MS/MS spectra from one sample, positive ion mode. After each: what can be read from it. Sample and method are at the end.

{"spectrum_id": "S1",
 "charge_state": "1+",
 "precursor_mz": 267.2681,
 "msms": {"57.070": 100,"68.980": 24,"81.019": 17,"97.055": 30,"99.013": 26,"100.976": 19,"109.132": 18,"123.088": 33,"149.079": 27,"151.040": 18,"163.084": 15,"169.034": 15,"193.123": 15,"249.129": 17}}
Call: Ion formula probably C18H35O+. Some main peaks are unassigned, so the spectrum may be mixed. Observed at 32.7 min.

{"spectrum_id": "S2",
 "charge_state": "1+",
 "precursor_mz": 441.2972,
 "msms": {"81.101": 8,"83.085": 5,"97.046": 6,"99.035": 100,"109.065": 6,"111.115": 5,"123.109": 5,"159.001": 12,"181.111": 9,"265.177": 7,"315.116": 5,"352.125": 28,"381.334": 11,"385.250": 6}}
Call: Unknown. Observed at 32.6 min.

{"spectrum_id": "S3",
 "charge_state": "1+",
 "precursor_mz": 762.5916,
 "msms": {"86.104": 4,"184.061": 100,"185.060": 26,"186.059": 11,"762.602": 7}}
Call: Ion formula probably C42H83NO8P+. What was isolated is the M+2 isotope of that ion. Observed at 32.7 min.

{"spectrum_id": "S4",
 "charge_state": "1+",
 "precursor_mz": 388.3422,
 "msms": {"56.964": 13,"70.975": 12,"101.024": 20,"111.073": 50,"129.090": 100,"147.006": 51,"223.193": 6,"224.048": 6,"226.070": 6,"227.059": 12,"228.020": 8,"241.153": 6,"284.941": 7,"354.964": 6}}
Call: Ion formula probably C22H46NO4+. Some main peaks are unassigned, so the spectrum may be mixed. Observed at 32.7 min.

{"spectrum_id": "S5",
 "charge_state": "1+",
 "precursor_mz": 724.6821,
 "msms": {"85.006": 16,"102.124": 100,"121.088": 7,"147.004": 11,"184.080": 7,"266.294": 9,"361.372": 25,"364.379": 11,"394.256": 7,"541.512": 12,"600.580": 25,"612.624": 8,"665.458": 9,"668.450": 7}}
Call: Ion formula probably C45H90NO5+. Some main peaks are unassigned, so the spectrum may be mixed. Observed at 32.5 min.

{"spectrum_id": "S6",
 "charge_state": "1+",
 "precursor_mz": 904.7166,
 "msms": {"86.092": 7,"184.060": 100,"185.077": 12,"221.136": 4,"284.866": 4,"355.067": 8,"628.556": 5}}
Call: Tentatively the lipid PC 46:4 (C54H100NO8P, [M+H-H2O]+). Estimated probability 0.57. Observed at 32.6 min.
Annotated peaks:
184.060: C8H10NO4+

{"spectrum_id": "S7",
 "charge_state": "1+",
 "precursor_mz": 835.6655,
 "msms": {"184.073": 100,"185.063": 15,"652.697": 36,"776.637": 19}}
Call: Composition C47H93N2NaO6P+; not identified further. Likely class: Sphingolipids. A better scan would help confirm this. Estimated probability 0.93. Observed at 32.7 min.
Annotated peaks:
652.697: C43H90NO2+

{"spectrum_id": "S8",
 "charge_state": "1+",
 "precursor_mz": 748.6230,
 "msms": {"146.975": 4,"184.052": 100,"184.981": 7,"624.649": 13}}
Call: Tentatively the lipid PC O-34:0 (C42H86NO7P, [M+H]+). Estimated probability 0.69. Observed at 32.7 min.

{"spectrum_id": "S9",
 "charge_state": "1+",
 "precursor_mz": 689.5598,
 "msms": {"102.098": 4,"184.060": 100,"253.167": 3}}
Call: Ion formula probably C38H78N2O6P+. Observed at 32.7 min.

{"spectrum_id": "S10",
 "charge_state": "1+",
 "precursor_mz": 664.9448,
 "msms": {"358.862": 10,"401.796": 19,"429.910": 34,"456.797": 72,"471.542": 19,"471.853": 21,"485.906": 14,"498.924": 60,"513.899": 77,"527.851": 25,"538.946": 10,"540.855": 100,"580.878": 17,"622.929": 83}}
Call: Reads as inorganic or metal-containing ion. Estimated probability 0.65. Observed at 32.7 min.

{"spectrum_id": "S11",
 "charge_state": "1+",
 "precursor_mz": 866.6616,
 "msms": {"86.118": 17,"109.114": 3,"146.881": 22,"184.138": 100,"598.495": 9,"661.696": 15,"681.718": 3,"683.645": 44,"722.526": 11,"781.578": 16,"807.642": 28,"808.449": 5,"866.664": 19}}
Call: Ion formula probably C48H94NNaO8P+. Another ion of the same compound would help confirm this. Observed at 32.5 min.

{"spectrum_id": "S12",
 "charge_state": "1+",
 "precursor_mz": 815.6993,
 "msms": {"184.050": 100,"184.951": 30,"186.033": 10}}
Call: Ion formula probably C47H96N2O6P+. Another ion of the same compound would help confirm this. Observed at 32.7 min.

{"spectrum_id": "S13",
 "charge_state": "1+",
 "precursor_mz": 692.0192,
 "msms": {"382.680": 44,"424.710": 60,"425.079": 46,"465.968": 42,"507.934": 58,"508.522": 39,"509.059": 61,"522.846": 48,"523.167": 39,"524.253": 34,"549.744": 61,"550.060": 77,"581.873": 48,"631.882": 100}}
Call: Reads as inorganic or metal-containing ion. Estimated probability 0.65. Observed at 32.6 min.

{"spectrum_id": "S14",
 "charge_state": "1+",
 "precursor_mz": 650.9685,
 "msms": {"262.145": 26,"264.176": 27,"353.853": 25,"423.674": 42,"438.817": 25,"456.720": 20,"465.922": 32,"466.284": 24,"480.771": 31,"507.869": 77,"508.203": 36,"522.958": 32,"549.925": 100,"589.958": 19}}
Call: Reads as inorganic or metal-containing ion. Estimated probability 0.65. Observed at 32.7 min.

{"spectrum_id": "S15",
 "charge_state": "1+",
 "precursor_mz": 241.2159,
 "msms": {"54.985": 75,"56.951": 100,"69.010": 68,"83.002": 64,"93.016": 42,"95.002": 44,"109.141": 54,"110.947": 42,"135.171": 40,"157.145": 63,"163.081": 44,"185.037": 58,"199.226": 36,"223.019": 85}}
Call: Unknown. Observed at 32.7 min.

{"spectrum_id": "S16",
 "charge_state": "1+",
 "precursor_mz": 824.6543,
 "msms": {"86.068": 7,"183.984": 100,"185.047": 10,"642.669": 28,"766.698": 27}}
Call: Ion formula probably C48H91NO7P+. A better scan would help confirm this. Some main peaks are unassigned, so the spectrum may be mixed. Observed at 32.6 min.

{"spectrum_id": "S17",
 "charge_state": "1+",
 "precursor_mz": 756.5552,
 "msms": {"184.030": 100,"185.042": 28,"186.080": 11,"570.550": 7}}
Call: Ion formula probably C42H79NO8P+. A better scan would help confirm this. Estimated probability 0.71. Observed at 32.6 min.

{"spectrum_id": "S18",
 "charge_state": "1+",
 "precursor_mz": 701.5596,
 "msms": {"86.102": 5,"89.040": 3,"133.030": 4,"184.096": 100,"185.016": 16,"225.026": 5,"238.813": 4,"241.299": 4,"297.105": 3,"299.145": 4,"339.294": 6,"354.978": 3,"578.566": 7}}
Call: Tentatively the lipid SM 34:2;O2 (C39H77N2O6P, [M+H]+). A better scan would help confirm this. Estimated probability 0.69. Observed at 32.6 min.
Annotated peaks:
184.096: C9H14NO3+
225.026: C5H10N2O6P+

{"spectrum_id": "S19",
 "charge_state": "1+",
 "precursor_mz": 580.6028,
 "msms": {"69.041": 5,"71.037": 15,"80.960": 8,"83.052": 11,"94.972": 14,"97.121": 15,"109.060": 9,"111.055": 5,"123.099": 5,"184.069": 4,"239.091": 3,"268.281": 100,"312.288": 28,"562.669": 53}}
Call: Ion formula probably C38H78NO2+. Some main peaks are unassigned, so the spectrum may be mixed. Observed at 32.5 min.

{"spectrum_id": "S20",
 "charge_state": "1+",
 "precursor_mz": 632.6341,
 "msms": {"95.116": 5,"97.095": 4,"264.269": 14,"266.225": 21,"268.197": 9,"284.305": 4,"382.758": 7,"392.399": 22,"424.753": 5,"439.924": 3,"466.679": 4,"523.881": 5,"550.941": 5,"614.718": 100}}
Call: Ion formula probably C42H82NO2+. Observed at 32.7 min.

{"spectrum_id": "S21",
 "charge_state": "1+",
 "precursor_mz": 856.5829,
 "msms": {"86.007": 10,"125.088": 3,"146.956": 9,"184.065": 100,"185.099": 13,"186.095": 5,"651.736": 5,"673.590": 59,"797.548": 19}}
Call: Probably PC 40:6, C48H84NO8P, as [M+Na]+. Another ion of the same compound would help confirm this. Estimated probability 0.84. Observed at 32.6 min.
Annotated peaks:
797.548: C48H78O7P+ loss of H6NNaO

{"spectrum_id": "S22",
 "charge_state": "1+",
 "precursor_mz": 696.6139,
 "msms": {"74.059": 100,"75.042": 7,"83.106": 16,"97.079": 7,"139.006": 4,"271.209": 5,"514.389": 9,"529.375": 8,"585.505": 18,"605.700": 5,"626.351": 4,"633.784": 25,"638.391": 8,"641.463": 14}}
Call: Ion formula probably C42H82NO6+. Estimated probability 0.87. Observed at 32.5 min.
Annotated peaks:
585.505: C35H69O6+

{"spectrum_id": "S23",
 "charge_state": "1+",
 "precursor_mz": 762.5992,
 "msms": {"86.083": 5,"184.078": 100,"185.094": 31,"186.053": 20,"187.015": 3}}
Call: Ion formula probably C42H85NO8P+. Some main peaks are unassigned, so the spectrum may be mixed. Observed at 32.7 min.

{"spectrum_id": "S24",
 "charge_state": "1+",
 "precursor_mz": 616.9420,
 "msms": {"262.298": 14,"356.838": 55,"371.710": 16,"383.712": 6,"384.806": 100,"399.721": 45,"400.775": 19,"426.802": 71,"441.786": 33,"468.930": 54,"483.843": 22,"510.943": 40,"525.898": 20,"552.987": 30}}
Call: Reads as inorganic or metal-containing ion. Estimated probability 0.65. Observed at 32.7 min.

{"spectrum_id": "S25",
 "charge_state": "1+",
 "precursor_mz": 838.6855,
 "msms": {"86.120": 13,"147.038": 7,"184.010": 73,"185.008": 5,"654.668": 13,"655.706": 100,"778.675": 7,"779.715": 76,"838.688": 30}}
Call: Ion formula probably C47H95N2NaO6P+. What was isolated is the M+1 isotope of that ion. Observed at 32.6 min.

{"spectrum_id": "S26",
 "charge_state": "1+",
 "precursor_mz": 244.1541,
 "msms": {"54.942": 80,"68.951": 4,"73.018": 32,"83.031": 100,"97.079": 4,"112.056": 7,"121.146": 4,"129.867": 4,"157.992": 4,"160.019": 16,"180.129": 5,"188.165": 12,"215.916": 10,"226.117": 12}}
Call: Ion formula probably C12H22NO4+. A better scan would help confirm this. Some main peaks are unassigned, so the spectrum may be mixed. Observed at 32.7 min.

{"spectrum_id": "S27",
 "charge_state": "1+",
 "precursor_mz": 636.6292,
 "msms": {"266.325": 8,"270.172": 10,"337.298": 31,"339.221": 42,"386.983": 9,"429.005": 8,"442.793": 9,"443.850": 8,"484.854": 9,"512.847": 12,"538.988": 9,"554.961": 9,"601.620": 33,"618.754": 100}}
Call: Ion formula probably C41H82NO3+. Observed at 32.6 min.

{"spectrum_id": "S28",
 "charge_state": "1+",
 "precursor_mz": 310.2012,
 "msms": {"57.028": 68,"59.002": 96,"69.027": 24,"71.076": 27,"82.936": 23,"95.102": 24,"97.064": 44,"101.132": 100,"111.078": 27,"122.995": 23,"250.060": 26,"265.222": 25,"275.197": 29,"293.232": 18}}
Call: Composition C17H28NO4+; not identified further. Some main peaks are unassigned, so the spectrum may be mixed. Observed at 32.6 min.

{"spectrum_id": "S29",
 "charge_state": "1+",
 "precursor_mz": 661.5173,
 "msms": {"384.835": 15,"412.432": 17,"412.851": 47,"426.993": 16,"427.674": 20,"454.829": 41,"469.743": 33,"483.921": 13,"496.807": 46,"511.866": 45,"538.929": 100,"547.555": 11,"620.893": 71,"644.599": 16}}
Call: Reads as inorganic or metal-containing ion. Estimated probability 0.65. Observed at 32.6 min.

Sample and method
Source: Homo sapiens
Mass spectrometer: Orbitrap Eclipse
Preparation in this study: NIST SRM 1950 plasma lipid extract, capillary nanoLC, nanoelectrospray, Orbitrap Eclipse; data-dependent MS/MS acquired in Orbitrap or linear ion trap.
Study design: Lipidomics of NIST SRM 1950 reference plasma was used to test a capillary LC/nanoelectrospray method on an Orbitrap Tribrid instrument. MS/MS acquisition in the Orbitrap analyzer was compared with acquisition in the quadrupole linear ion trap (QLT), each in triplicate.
Method: MS/MS in quadrupole linear ion trap
Material: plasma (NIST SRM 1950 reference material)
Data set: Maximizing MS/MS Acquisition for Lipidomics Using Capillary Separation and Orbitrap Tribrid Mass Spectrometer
Keywords: lipidomics, nanoLC, tribrid instrument
Repository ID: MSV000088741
